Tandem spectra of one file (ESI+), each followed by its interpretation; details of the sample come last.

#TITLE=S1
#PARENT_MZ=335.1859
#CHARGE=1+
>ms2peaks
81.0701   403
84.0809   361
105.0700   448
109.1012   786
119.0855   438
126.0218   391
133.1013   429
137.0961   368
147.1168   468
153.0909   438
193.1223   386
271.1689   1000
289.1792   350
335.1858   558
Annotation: Mass differences fit CH2O2 + H2O to 271.1689. Low-mass fragments fit 147.1168 C11H15+, 133.1013 C10H13+, 119.0855 C9H11+, 109.1012 C8H13+, 105.0700 C8H9+, 84.0809 C5H10N+, 81.0701 C6H9+. Retention 2.8 min.

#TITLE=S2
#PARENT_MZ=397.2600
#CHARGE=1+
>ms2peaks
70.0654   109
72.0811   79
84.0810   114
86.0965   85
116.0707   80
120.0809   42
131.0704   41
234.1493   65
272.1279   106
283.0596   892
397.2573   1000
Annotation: Low-mass fragments fit 116.0707 C5H10NO2+, 86.0965 C5H12N+, 84.0810 C5H10N+, 72.0811 C4H10N+, 70.0654 C4H8N+. Retention 2.8 min.

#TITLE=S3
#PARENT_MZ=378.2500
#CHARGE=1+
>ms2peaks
69.0703   499 C5H9+
70.0654   593
81.0700   1000 C6H9+
84.0809   646
86.0966   705
93.0700   490 C7H9+
95.0492   470 C6H7O+
95.0855   864 C7H11+
97.0648   462 C6H9O+
107.0856   542 C8H11+
109.0651   472 C7H9O+
109.1011   528 C8H13+
121.1013   458
289.1797   555 C18H25O3+ loss of H11NO4
Annotation: Best ion formula, uncertain: C18H36NO7+. Confidence 0.50. Retention 2.8 min.

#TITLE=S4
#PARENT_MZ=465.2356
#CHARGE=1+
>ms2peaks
70.0655   25 C4H8N+
81.0701   39 C6H9+
84.0810   16 C5H10N+
86.0965   35 C5H12N+
95.0854   17 C7H11+
99.0805   23 C6H11O+
107.0855   21 C8H11+
109.1011   16 C8H13+
110.0713   92
125.0960   26 C8H13O+
156.0769   108
285.1845   21 C19H25O2+
303.1960   29 C19H27O3+
465.2358   1000 C25H34N2NaO5+ (precursor)
Annotation: Ion C25H34N2NaO5+, likely [M+Na]+ of C25H34N2O5; structure open. Another ion of the same compound would help confirm this. Confidence 0.75. Retention 2.8 min.

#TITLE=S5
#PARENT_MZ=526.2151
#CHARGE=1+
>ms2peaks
70.0655   347 C4H8N+
84.0446   132 C4H6NO+
84.0811   136 C5H10N+
86.0966   443 C5H12N+
116.0708   140 C5H10NO2+
120.0809   296 C8H10N+
140.0702   200 C7H10NO2+
313.1189   214 C17H17N2O4+
325.1186   311 C18H17N2O4+
335.1030   140 C19H15N2O4+
353.1137   1000 C19H17N2O5+
354.1164   262
385.1386   146 C20H21N2O6+
494.1932   291 C26H28N3O7+ loss of CH4O
Annotation: Best ion formula, uncertain: C27H32N3O8+. Confidence 0.53. Retention 2.8 min.

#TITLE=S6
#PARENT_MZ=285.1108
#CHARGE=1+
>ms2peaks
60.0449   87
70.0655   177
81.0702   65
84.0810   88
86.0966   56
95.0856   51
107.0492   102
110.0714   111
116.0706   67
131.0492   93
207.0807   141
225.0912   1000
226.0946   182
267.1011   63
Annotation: Mass differences fit C2H4O2 to 225.0912. Low-mass fragments fit 116.0706 C5H10NO2+, 95.0856 C7H11+, 86.0966 C5H12N+, 84.0810 C5H10N+, 81.0702 C6H9+, 70.0655 C4H8N+, 60.0449 C2H6NO+. Candidate ion formulas, none certain: C9H21N2O6S+ 0.10. Retention 2.8 min.

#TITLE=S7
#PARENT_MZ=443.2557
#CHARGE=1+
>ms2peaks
70.0656   62 C4H8N+
86.0965   112 C5H12N+
107.0491   175 C7H7O+
116.1070   82 C6H14NO+
120.0809   56 C8H10N+
130.1227   605 C7H16NO+
136.0757   63 C8H10NO+
206.1177   1000 C12H16NO2+
207.1211   125
277.1908   293 C16H25N2O2+
278.1726   203
295.2011   358 C16H27N2O3+
296.2046   60
443.2562   237 C25H35N2O5+ (precursor)
Annotation: Ion C25H35N2O5+, likely [M+H]+ of C25H34N2O5; structure open. Confidence 0.81. Retention 2.8 min.
Possible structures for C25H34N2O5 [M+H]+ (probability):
- O=C(CCc1ccc(O)cc1)NCCCN(CCCCO)C(=O)CCc1ccc(O)cc1 (in silico): 0.18
- none of these: 0.82

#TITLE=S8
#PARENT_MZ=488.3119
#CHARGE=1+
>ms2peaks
70.0655   203 C4H8N+
84.0809   160 C5H10N+
86.0965   246 C5H12N+
107.0492   109 C7H7O+
116.0707   92 C5H10NO2+
130.1227   576 C7H16NO+
206.1178   1000 C12H16NO2+
207.1212   134
277.1907   358
278.1719   182
295.2009   409
296.2033   103
443.2541   695 C21H41NaO6P+ loss of C2H7N
444.2574   209
Annotation: Best ion formula, uncertain: C23H48NNaO6P+. The call may need more than this one scan. Confidence 0.53. Retention 2.8 min.

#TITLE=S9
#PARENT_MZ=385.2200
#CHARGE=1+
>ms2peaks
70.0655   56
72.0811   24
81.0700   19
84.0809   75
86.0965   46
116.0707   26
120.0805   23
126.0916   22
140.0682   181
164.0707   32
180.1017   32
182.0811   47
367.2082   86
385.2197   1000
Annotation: Mass differences fit H2O to 367.2082. Low-mass fragments fit 120.0805 C8H10N+, 116.0707 C5H10NO2+, 86.0965 C5H12N+, 84.0809 C5H10N+, 81.0700 C6H9+, 72.0811 C4H10N+, 70.0655 C4H8N+. Retention 2.8 min.

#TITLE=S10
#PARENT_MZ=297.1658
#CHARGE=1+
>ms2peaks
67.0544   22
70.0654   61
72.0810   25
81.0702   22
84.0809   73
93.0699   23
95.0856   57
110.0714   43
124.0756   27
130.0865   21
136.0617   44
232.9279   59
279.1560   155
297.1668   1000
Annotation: Mass differences fit H2O to 279.1560. Low-mass fragments fit 95.0856 C7H11+, 93.0699 C7H9+, 84.0809 C5H10N+, 81.0702 C6H9+, 72.0810 C4H10N+, 70.0654 C4H8N+, 67.0544 C5H7+. Candidate ion formulas, none certain: C11H25N2O7+ 0.24. Retention 2.8 min.

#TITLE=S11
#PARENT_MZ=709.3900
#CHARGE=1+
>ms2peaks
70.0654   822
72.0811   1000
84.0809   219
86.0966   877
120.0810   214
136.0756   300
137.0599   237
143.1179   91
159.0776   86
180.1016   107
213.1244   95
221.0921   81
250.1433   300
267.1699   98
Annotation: Low-mass fragments fit 120.0810 C8H10N+, 86.0966 C5H12N+, 84.0809 C5H10N+, 72.0811 C4H10N+, 70.0654 C4H8N+. Retention 2.8 min.

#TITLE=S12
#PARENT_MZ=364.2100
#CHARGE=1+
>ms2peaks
81.0701   520 C6H9+
84.0809   169 C5H10N+
93.0700   178 C7H9+
95.0856   175 C7H11+
99.0805   380 C6H11O+
107.0857   186 C8H11+
121.1011   155
133.1011   152 C10H13+
136.0618   360
137.0965   162 C9H13O+
283.0594   171
291.1954   313 C18H27O3+ loss of H4NNaO2
346.1999   284 C18H29NNaO4+ loss of H2O
364.2093   1000 C18H31NNaO5+ (precursor)
Annotation: Ion C18H31NNaO5+, likely [M+Na]+ of C18H31NO5; structure open. This scan alone may not settle the call. Confidence 0.90. Retention 2.8 min.

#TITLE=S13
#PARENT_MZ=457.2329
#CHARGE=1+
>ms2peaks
70.0655   186 C4H8N+
84.0808   174 C5H10N+
86.0965   282 C5H12N+
107.0491   255 C7H7O+
125.1074   226 C7H13N2+
126.0914   610 C7H12NO+
130.0862   198 C6H12NO2+
143.1180   301 C7H15N2O+
144.1020   692 C7H14NO2+
206.1177   1000 C12H16NO2+
291.1701   409 C16H23N2O3+
292.1493   141
309.1800   566 C16H25N2O4+
457.2389   388 C25H33N2O6+ (precursor)
Annotation: Best ion formula, uncertain: C25H33N2O6+. Confidence 0.50. Retention 2.8 min.
Possible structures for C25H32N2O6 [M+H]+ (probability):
- O=C(O)CCCN(CCCNC(=O)CCc1ccc(O)cc1)C(=O)CCc1ccc(O)cc1 (in silico): 0.12
- none of these: 0.88

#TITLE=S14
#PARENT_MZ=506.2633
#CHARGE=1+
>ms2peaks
70.0655   332 C4H8N+
72.0811   140 C4H10N+
84.0810   117 C5H10N+
86.0966   450 C5H12N+
110.0710   34 C5H8N3+
116.0706   115 C5H10NO2+
120.0806   181 C8H10N+
130.0858   37 C6H12NO2+
157.1016   33 C12H13+
161.0963   31 C11H13O+
169.1332   80 C9H17N2O+
197.1288   41 C10H17N2O2+
331.0810   270 C15H18KNO5+•
506.2622   1000 C24H41KN3O6+ (precursor)
Annotation: Best ion formula, uncertain: C24H41KN3O6+. Another ion of the same compound would help confirm this. Confidence 0.62. Retention 2.8 min.

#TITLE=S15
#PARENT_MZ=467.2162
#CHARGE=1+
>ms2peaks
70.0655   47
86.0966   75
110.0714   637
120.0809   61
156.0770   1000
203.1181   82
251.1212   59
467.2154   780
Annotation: Best ion formula, uncertain: C24H32N2NaO6+. Another ion of the same compound would help confirm this. Retention 2.8 min.

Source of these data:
Species: Mus musculus
MS platform: Q Exactive
Preparation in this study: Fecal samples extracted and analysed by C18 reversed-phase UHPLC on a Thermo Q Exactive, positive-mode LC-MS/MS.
Time: day 2 of sleep disruption
Latitude and longitude as deposited: 42.06 N, 87.67 W
Method: C18 RP UHPLC, Q Exactive, positive mode
Material: feces
Strain: C57BL/6N
Treatment: control (no sleep disruption)
Medium: regular chow diet
Dataset: ONR MouseStudy
MassIVE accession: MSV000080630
